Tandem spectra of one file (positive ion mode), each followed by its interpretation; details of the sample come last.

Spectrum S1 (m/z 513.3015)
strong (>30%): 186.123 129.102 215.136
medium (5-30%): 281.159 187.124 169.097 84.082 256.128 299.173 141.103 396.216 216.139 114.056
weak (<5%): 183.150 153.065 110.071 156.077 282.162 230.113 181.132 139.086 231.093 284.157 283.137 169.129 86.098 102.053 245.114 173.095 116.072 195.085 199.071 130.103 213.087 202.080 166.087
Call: Ion C23H41N6O7+, likely [M+H]+ of C23H40N6O7; structure open. (p = 0.79). Eluted at 2.5 min.
Ranked candidates for C23H40N6O7 [M+H]+: 13% CC(=O)NC(C)C(=O)NCC(=O)NC(CCCCN)C(=O)N1CCCC1C(=O)NC(C(=O)O)C(C)C (in silico) | 87% none of these
Peak assignments: m/z 84.082 C5H10N+ | m/z 110.071 C5H8N3+ | m/z 114.056 C5H8NO2+ | m/z 129.102 C6H13N2O+ | m/z 141.103 C7H13N2O+ | m/z 153.065 C7H9N2O2+ | m/z 156.077 C6H10N3O2+ | m/z 169.097 C8H13N2O2+ | m/z 183.150 C10H19N2O+ | m/z 186.123 C8H16N3O2+ | m/z 256.128 C11H18N3O4+ | m/z 281.159 C12H25O7+

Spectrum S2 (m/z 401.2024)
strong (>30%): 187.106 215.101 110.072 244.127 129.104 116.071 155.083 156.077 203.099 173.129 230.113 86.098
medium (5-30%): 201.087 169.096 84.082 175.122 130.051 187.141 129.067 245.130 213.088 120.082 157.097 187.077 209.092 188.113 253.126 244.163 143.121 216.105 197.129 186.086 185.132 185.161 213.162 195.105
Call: No confident formula. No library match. Eluted at 2.5 min.

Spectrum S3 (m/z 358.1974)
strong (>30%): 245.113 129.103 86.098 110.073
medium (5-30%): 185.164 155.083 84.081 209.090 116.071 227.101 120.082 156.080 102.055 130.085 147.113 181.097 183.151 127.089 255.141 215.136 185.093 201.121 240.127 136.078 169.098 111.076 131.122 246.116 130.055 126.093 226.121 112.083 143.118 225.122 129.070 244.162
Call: Tentative composition C16H28N3O6+. This scan alone may not settle the call. (p = 0.66). Eluted at 2.5 min.
Ranked candidates for C16H27N3O6 [M+H]+: 10% Ile-Pro-Glu, CCC(C)C(N)C(=O)N1CCCC1C(=O)NC(CCC(=O)O)C(=O)O | 9% Leu-Pro-Glu, CC(C)CC(N)C(=O)N1CCCC1C(=O)NC(CCC(=O)O)C(=O)O | 4% Ile-Glu-Pro, CCC(C)C(N)C(=O)NC(CCC(=O)O)C(=O)N1CCCC1C(=O)O | 77% none of these
Peak assignments: m/z 84.081 C5H10N+ | m/z 102.055 C4H8NO2+ | m/z 116.071 C5H10NO2+ | m/z 129.070 C10H9+ | m/z 129.103 C6H13N2O+ | m/z 143.118 C7H15N2O+ | m/z 147.113 C6H15N2O2+ | m/z 156.080 C11H10N+ | m/z 169.098 C8H13N2O2+ loss of C8H15NO4 | m/z 181.097 C9H13N2O2+ loss of C7H15NO4 | m/z 185.164 C10H21N2O+ loss of C6H7NO5 | m/z 227.101 C10H15N2O4+ loss of C6H13NO2 | m/z 245.113 C10H17N2O5+ loss of C6H11NO

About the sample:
Sample origin: Mus musculus
MS platform: maXis 4G
Study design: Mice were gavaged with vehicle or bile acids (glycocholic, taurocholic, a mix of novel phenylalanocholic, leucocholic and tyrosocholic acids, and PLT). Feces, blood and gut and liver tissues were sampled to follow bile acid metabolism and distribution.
Material: duodenum
Treatment: glycocholic acid gavage
Extract: methanol-water (7:3)
Dataset: Bile acids gavage experiment
Keywords: bile acids, mice
Repository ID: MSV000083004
